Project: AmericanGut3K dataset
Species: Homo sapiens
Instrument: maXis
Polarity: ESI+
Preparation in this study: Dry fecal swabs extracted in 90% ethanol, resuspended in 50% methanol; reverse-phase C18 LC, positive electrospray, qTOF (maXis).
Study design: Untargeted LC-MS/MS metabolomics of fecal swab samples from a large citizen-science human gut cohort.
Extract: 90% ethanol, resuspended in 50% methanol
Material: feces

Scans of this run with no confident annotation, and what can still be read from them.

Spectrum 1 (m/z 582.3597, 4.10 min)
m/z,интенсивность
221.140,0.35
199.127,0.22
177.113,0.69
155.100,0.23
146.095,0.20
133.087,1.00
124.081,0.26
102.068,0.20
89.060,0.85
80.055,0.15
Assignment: Low-mass fragments fit 89.060 C4H9O2+. Often a marker: 89.060 (polyethylene glycol unit); isomers are possible.

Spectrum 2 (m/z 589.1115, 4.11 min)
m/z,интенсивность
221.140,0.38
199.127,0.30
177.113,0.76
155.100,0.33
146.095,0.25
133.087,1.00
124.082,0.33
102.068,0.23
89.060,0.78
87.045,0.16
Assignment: Low-mass fragments fit 89.060 C4H9O2+, 87.045 C4H7O2+. Often a marker: 89.060 (polyethylene glycol unit); isomers are possible.

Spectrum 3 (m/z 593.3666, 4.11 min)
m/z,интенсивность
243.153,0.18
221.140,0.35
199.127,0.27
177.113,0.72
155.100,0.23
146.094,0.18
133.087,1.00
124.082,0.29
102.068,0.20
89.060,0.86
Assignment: Low-mass fragments fit 89.060 C4H9O2+. Often a marker: 89.060 (polyethylene glycol unit); isomers are possible.

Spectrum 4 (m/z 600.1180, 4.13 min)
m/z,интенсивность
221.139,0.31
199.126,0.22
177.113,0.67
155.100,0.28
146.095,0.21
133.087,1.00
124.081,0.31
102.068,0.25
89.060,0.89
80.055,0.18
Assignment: Low-mass fragments fit 89.060 C4H9O2+. Often a marker: 89.060 (polyethylene glycol unit); isomers are possible.

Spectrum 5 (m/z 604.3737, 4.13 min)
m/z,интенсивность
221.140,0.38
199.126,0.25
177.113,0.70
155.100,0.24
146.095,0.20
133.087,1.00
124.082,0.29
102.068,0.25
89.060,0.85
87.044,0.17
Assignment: Low-mass fragments fit 89.060 C4H9O2+, 87.044 C4H7O2+. Often a marker: 89.060 (polyethylene glycol unit); isomers are possible.

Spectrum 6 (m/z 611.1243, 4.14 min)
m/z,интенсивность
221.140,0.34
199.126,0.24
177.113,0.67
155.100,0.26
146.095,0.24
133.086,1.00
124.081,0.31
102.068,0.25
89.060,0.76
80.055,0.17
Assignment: Low-mass fragments fit 89.060 C4H9O2+. Often a marker: 89.060 (polyethylene glycol unit); isomers are possible.

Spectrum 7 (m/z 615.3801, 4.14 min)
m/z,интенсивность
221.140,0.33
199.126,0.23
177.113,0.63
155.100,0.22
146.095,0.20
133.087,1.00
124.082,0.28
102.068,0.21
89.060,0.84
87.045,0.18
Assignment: Low-mass fragments fit 89.060 C4H9O2+, 87.045 C4H7O2+. Often a marker: 89.060 (polyethylene glycol unit); isomers are possible.

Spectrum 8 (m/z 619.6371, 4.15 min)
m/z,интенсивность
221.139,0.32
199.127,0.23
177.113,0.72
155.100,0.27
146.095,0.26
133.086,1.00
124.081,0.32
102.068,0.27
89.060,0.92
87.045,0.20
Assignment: Low-mass fragments fit 89.060 C4H9O2+, 87.045 C4H7O2+. Often a marker: 89.060 (polyethylene glycol unit); isomers are possible.

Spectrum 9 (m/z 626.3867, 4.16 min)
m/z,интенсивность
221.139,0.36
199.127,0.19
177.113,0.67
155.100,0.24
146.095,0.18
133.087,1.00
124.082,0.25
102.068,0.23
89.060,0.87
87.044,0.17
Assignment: Low-mass fragments fit 89.060 C4H9O2+, 87.044 C4H7O2+. Often a marker: 89.060 (polyethylene glycol unit); isomers are possible.

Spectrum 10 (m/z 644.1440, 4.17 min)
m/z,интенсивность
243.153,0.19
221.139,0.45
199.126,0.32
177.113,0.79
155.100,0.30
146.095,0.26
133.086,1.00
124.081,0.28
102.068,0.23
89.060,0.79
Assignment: Best ion formula, uncertain: C26H30NO18+. This scan alone may not settle the call.
Fragment ions: 89.060 C4H9O2+

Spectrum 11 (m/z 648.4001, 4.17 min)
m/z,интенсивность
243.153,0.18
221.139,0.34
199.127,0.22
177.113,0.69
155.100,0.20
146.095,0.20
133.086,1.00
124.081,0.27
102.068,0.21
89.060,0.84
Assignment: Low-mass fragments fit 89.060 C4H9O2+. Often a marker: 89.060 (polyethylene glycol unit); isomers are possible.

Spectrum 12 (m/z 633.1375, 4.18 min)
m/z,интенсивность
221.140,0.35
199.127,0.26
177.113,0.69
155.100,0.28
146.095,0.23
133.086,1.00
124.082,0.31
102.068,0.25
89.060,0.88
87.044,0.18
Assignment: Low-mass fragments fit 89.060 C4H9O2+, 87.044 C4H7O2+. Often a marker: 89.060 (polyethylene glycol unit); isomers are possible.

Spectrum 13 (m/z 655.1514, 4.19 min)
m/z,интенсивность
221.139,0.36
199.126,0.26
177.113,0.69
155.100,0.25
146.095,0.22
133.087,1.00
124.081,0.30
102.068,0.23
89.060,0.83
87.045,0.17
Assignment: Low-mass fragments fit 89.060 C4H9O2+, 87.045 C4H7O2+. Often a marker: 89.060 (polyethylene glycol unit); isomers are possible.

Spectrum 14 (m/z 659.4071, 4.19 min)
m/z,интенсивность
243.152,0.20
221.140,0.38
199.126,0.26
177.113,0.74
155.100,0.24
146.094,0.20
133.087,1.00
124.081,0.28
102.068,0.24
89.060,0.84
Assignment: Low-mass fragments fit 89.060 C4H9O2+. Often a marker: 89.060 (polyethylene glycol unit); isomers are possible.

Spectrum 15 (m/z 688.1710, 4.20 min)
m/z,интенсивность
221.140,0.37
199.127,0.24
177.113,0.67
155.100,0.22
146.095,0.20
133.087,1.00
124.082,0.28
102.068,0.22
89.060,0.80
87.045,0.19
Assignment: Low-mass fragments fit 89.060 C4H9O2+, 87.045 C4H7O2+. Often a marker: 89.060 (polyethylene glycol unit); isomers are possible.

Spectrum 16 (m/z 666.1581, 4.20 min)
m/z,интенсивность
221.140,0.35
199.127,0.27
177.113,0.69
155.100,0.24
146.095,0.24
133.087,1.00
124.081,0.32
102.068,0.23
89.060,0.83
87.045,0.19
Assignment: Low-mass fragments fit 89.060 C4H9O2+, 87.045 C4H7O2+. Often a marker: 89.060 (polyethylene glycol unit); isomers are possible.

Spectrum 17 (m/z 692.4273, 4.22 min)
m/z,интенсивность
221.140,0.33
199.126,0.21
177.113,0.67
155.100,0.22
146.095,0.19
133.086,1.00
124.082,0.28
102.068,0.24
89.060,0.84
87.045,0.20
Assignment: Low-mass fragments fit 89.060 C4H9O2+, 87.045 C4H7O2+. Often a marker: 89.060 (polyethylene glycol unit); isomers are possible.

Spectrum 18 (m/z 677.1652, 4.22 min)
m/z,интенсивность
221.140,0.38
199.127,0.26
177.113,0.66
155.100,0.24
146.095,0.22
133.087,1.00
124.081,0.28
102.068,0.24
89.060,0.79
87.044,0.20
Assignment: Low-mass fragments fit 89.060 C4H9O2+, 87.044 C4H7O2+. Often a marker: 89.060 (polyethylene glycol unit); isomers are possible.

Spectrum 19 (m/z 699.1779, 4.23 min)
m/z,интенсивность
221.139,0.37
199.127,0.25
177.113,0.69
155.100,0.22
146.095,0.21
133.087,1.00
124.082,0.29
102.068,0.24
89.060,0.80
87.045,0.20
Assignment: Low-mass fragments fit 89.060 C4H9O2+, 87.045 C4H7O2+. Often a marker: 89.060 (polyethylene glycol unit); isomers are possible.

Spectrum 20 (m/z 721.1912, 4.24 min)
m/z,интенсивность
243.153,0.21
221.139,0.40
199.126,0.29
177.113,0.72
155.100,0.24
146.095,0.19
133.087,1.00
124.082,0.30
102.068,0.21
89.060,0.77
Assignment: Low-mass fragments fit 89.060 C4H9O2+. Often a marker: 89.060 (polyethylene glycol unit); isomers are possible.

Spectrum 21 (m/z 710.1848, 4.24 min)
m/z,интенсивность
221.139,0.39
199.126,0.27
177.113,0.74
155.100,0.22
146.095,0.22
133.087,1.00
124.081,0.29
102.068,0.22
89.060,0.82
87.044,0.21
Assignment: Low-mass fragments fit 89.060 C4H9O2+, 87.044 C4H7O2+. Often a marker: 89.060 (polyethylene glycol unit); isomers are possible.

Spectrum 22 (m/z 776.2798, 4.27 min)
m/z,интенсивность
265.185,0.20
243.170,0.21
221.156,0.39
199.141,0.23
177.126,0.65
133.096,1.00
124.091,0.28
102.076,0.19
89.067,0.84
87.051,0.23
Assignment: No confident match or formula.

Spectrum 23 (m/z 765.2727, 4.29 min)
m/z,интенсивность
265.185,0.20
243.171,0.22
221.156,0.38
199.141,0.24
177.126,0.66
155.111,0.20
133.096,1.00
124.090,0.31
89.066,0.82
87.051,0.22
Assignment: Unknown.

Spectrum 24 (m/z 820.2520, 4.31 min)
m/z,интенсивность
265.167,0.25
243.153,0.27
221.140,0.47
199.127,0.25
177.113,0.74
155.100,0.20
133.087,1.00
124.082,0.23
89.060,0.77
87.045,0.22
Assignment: Ion formula C34H46NO22+; adduct and structure open. This scan alone may not settle the call.
Fragment ions: 265.167 C15H23NO3+• | 89.060 C4H9O2+ | 87.045 C4H7O2+

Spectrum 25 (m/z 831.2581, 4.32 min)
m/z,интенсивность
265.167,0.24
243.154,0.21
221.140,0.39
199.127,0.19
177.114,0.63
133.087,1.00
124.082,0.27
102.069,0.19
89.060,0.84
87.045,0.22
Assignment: Low-mass fragments fit 89.060 C4H9O2+, 87.045 C4H7O2+. Often a marker: 89.060 (polyethylene glycol unit); isomers are possible.

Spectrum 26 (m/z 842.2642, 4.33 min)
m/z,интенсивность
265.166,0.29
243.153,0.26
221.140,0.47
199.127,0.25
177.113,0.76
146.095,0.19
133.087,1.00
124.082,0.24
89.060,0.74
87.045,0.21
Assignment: Low-mass fragments fit 89.060 C4H9O2+, 87.045 C4H7O2+. Often a marker: 89.060 (polyethylene glycol unit); isomers are possible.

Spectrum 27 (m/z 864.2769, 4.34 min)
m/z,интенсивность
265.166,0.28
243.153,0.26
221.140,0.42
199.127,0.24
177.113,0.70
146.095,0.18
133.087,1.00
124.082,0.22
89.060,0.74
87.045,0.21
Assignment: Low-mass fragments fit 89.060 C4H9O2+, 87.045 C4H7O2+. Often a marker: 89.060 (polyethylene glycol unit); isomers are possible.

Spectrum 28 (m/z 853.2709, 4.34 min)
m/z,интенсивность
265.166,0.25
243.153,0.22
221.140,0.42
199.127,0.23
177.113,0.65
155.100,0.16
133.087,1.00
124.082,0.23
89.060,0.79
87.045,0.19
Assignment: Low-mass fragments fit 89.060 C4H9O2+, 87.045 C4H7O2+. Often a marker: 89.060 (polyethylene glycol unit); isomers are possible.

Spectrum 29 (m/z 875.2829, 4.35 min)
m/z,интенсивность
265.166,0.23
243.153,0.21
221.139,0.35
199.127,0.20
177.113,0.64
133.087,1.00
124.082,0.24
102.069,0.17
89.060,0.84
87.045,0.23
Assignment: Low-mass fragments fit 89.060 C4H9O2+, 87.045 C4H7O2+. Often a marker: 89.060 (polyethylene glycol unit); isomers are possible.

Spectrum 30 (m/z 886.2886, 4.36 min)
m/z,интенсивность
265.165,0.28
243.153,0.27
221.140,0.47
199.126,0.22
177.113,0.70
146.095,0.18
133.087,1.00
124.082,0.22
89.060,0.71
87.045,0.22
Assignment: Low-mass fragments fit 89.060 C4H9O2+, 87.045 C4H7O2+. Often a marker: 89.060 (polyethylene glycol unit); isomers are possible.

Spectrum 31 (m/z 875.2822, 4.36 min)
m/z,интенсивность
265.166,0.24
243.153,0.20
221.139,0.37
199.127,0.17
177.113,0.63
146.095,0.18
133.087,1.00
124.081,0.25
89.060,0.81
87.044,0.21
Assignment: Low-mass fragments fit 89.060 C4H9O2+, 87.044 C4H7O2+. Often a marker: 89.060 (polyethylene glycol unit); isomers are possible.

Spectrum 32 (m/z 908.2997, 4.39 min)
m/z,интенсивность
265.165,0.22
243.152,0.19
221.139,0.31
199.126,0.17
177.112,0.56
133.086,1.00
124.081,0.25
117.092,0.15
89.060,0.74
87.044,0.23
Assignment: Low-mass fragments fit 117.092 C6H13O2+, 89.060 C4H9O2+, 87.044 C4H7O2+. Often a marker: 89.060 (polyethylene glycol unit); isomers are possible.

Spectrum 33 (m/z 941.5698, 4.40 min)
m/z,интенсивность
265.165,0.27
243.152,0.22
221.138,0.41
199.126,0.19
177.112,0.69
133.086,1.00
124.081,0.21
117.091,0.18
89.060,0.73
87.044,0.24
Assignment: Low-mass fragments fit 117.091 C6H13O2+, 89.060 C4H9O2+, 87.044 C4H7O2+. Often a marker: 89.060 (polyethylene glycol unit); isomers are possible.

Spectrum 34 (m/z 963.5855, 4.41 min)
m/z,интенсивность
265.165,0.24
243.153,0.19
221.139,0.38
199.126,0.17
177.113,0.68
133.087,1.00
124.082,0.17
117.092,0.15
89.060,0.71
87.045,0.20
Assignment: Low-mass fragments fit 117.092 C6H13O2+, 89.060 C4H9O2+, 87.045 C4H7O2+. Often a marker: 89.060 (polyethylene glycol unit); isomers are possible.
